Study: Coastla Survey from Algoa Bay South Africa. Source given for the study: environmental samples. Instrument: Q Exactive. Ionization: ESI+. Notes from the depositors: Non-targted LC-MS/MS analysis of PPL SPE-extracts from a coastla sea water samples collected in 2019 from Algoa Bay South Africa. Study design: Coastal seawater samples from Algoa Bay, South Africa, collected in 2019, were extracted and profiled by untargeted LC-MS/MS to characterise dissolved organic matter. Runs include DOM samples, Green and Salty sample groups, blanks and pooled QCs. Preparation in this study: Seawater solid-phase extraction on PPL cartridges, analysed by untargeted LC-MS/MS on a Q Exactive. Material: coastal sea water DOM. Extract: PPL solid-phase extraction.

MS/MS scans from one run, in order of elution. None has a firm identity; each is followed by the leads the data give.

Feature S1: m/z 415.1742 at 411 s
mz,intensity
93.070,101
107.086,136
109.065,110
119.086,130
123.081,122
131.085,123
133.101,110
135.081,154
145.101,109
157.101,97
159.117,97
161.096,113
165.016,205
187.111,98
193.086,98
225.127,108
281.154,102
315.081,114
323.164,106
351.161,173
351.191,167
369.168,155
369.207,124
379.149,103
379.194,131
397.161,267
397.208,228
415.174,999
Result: Ion formula probably C23H27O7+. This ion alone may not settle the call.

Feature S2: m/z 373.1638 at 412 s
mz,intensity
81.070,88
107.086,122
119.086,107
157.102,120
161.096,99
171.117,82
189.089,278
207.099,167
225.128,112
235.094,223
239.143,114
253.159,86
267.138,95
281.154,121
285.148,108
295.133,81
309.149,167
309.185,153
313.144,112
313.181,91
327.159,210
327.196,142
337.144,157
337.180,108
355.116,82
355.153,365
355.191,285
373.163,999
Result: Mass differences fit H2O to 355.153, 2 H2O to 337.144, CH2O2 to 327.159, CH2O2 + H2O to 309.149. Low-mass fragments fit 171.117 C13H15+, 157.102 C12H13+, 119.086 C9H11+, 107.086 C8H11+, 81.070 C6H9+.

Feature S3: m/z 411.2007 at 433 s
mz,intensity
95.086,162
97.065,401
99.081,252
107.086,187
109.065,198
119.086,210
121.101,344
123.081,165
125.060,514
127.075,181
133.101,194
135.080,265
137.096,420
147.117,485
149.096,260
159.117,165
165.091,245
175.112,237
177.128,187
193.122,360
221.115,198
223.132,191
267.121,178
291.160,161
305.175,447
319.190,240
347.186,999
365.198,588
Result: Mass differences fit CH2O2 + H2O to 347.186. Ion formula probably C21H31O8+.

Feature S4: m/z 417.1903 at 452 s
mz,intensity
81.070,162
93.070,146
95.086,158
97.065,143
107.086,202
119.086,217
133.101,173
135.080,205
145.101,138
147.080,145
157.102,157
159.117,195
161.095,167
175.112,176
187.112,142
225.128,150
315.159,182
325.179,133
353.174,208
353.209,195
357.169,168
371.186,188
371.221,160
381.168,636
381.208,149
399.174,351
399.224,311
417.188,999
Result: Mass differences fit CH2O2 to 371.186. Low-mass fragments fit 159.117 C12H15+, 157.102 C12H13+, 147.080 C10H11O+, 119.086 C9H11+, 107.086 C8H11+, 95.086 C7H11+, 93.070 C7H9+, 81.070 C6H9+.

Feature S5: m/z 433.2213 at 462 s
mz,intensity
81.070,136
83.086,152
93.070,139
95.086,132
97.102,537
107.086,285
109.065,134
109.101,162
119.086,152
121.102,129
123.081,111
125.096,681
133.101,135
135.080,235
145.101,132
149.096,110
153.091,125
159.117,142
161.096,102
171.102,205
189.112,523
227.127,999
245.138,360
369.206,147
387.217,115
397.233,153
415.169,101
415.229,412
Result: Mass differences fit CH2O2 to 387.217, CH2O2 + H2O to 369.206. Composition C24H33O7+; not identified further. This scan alone may not settle the call.

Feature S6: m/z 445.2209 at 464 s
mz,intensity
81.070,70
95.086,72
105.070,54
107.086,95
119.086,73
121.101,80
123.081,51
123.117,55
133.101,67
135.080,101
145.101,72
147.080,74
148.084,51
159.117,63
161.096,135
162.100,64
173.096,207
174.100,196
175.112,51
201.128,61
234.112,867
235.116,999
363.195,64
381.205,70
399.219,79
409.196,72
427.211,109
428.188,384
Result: Mass differences fit H2O to 427.211. C25H33O7+; most likely C25H32O7 as [M+H]+. No structure assigned.

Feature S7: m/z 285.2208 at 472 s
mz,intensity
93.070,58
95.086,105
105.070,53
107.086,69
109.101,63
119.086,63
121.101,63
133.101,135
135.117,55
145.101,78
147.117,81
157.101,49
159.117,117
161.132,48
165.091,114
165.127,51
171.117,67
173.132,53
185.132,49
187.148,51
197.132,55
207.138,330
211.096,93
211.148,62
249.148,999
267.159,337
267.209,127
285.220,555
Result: Main product ions: 159.117 C12H15+, 95.086 C7H11+. Composition C20H29O+; not identified further. Some main peaks are unassigned, so the spectrum may be mixed.

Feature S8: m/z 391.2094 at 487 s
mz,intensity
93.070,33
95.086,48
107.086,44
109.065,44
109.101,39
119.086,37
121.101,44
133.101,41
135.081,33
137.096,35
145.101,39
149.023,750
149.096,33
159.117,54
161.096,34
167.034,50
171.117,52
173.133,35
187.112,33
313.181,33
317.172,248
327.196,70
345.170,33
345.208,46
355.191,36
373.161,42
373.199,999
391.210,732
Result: Mass differences fit H2O to 373.199. Main product ions: 373.199 C20H30NaO5+, 149.023 C8H5O3+. Ion formula probably C20H32NaO6+.

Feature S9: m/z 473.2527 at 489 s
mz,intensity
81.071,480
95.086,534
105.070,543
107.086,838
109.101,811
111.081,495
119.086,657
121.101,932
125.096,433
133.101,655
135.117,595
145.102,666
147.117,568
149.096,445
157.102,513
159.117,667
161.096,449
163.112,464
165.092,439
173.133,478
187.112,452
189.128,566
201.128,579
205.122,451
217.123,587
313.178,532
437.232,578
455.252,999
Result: Mass differences fit 2 H2O to 437.232. Main product ions: 121.101 C9H13+, 109.101 C8H13+, 107.086 C8H11+. Ion formula probably C27H37O7+.

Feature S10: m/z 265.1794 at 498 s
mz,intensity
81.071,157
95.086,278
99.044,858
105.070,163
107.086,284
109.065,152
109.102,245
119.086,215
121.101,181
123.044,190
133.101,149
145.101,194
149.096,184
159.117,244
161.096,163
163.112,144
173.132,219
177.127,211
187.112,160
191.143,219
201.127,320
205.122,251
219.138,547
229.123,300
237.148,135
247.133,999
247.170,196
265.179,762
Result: Mass differences fit H2O to 247.170, C2H4 to 237.148, C2H6O to 219.138. Composition C16H25O3+; not identified further.

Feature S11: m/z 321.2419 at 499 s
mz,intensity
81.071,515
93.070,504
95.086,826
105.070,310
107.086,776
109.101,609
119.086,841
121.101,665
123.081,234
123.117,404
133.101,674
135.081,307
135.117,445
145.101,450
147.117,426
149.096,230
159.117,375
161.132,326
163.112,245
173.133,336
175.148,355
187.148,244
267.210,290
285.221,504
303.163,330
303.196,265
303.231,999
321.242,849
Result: Mass differences fit 2 H2O to 285.221, 3 H2O to 267.210. Peaks explained: 119.086 C9H11+, 95.086 C7H11+. Composition C20H33O3+; not identified further.

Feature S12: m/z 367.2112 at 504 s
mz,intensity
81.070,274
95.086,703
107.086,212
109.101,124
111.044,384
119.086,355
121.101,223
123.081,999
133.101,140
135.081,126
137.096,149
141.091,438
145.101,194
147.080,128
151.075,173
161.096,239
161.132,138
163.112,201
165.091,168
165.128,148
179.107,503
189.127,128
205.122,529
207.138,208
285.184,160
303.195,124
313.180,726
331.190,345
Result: Mass differences fit 2 H2O to 331.190, 3 H2O to 313.180, CH2O2 + H2O to 303.195. C20H31O6+; most likely C20H30O6 as [M+H]+. No structure assigned.

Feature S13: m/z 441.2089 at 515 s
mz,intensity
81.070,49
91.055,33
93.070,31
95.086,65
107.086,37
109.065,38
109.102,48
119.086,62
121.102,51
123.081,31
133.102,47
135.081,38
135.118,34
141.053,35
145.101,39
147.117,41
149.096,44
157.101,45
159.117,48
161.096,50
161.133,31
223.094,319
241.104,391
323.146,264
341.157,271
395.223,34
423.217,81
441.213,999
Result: Low-mass fragments fit 159.117 C12H15+, 157.101 C12H13+, 149.096 C10H13O+, 121.102 C9H13+, 119.086 C9H11+, 109.102 C8H13+, 95.086 C7H11+, 81.070 C6H9+. Tentative formulas, best first: C20H34NaO9+, score 0.29.

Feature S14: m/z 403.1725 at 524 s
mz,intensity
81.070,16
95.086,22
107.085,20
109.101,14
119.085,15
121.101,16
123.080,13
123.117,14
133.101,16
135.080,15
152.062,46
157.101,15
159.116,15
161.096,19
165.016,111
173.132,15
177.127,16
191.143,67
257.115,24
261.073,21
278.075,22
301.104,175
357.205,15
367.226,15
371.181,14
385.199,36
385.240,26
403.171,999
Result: Mass differences fit C6H10O4 to 257.115. Low-mass fragments fit 173.132 C13H17+, 123.117 C9H15+, 121.101 C9H13+, 119.085 C9H11+, 109.101 C8H13+, 107.085 C8H11+, 95.086 C7H11+, 81.070 C6H9+. Tentative formulas, best first: C20H28NaO7+, score 0.30.

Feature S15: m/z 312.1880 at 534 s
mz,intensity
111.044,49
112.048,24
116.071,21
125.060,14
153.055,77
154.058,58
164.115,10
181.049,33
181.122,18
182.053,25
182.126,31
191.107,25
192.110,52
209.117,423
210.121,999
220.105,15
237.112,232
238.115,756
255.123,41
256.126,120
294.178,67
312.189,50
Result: Mass differences fit C4H8 to 256.126. Composition C17H27O5+; not identified further. What was isolated is the M+1 isotope of that ion.

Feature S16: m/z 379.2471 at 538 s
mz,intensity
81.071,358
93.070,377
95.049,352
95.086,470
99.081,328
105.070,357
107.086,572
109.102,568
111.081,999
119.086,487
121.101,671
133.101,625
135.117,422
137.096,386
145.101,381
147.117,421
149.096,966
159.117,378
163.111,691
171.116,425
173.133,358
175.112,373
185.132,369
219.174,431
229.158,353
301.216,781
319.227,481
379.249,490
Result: Mass differences fit C2H4O2 to 319.227. Main product ions: 301.216 C20H29O2+, 163.111 C11H15O+, 149.096 C10H13O+, 121.101 C9H13+, 111.081 C7H11O+, 107.086 C8H11+. Tentatively CC(=O)OCC1=CC(=O)CC2C1(C)CCC(C)C2(C)CCC(C)CC(=O)O (C22H34O5, [M+H]+).
Ranked candidates for C22H34O5 [M+H]+: CC(=O)OCC1=CC(=O)CC2C1(C)CCC(C)C2(C)CCC(C)CC(=O)O (0.50); none of these (0.50)

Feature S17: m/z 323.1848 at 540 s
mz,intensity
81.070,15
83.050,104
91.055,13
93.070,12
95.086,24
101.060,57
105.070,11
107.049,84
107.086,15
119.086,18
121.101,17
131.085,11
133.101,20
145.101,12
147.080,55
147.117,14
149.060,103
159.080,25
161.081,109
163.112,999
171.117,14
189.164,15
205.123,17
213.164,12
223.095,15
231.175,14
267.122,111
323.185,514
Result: Mass differences fit C4H8 to 267.122. Peaks explained: 267.122 C14H19O5+, 163.112 C11H15O+, 161.081 C7H13O4+, 149.060 C9H9O2+, 107.049 C7H7O+, 83.050 C5H7O+. Ion formula probably C18H27O5+.
Ranked candidates for C18H26O5 [M+H]+: CC(C)(C)c1cc(CCC(=O)OCC2(CO)COC2)ccc1O (in silico) (0.14); none of these (0.86)

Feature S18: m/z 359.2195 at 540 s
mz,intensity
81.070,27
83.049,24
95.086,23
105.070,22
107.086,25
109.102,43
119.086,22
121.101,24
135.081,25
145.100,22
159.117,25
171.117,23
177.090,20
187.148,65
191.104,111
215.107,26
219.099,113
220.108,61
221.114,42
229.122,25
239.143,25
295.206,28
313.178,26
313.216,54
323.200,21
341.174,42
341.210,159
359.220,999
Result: Mass differences fit H2O to 341.210, 2 H2O to 323.200, CH2O2 to 313.216, C2H6O to 313.178. Ion formula probably C20H32NaO4+.

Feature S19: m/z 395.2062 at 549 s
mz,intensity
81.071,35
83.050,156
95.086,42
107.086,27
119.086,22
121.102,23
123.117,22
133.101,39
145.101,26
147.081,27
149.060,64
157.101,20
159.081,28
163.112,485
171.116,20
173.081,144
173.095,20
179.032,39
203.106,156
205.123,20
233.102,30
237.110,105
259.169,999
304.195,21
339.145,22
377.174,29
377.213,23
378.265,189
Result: Ion formula probably C21H31O7+.
